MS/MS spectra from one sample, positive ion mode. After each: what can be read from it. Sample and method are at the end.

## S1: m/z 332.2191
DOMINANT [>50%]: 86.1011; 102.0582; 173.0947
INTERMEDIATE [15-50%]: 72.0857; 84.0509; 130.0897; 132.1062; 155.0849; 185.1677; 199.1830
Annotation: Composition C15H30N3O5+; not identified further. A better scan would help confirm this. Much of the strong signal is not assigned to this ion. Retention time: 2.4 min.

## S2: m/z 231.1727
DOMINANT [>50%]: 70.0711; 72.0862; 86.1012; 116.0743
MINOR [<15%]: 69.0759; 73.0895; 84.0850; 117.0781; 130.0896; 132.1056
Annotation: Tentative composition C11H23N2O3+. A better scan would help confirm this. Much of the strong signal is not assigned to this ion. Retention time: 2.4 min.

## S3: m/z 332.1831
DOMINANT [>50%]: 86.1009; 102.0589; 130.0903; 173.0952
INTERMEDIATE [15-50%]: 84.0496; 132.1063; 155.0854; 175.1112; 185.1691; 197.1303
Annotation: C14H26N3O6+; most likely C14H25N3O6 as [M+H]+. No structure assigned. Much of the strong signal is not assigned to this ion. Retention time: 2.4 min.

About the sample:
Organism or sample type: Mus musculus
Acquired on: impact
Preparation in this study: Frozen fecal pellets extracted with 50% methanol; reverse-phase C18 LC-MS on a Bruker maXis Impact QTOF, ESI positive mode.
Sample metadata: infection phase: post; material: feces; latitude and longitude as deposited: 32.84 N, 117.26 W; treatment: Trypanosoma cruzi infection (CL+Luc); method: LC-MS C18 positive ESI, maXis Impact; time: day 28 post-infection; health: Chagas disease (infected); extract: 50% methanol
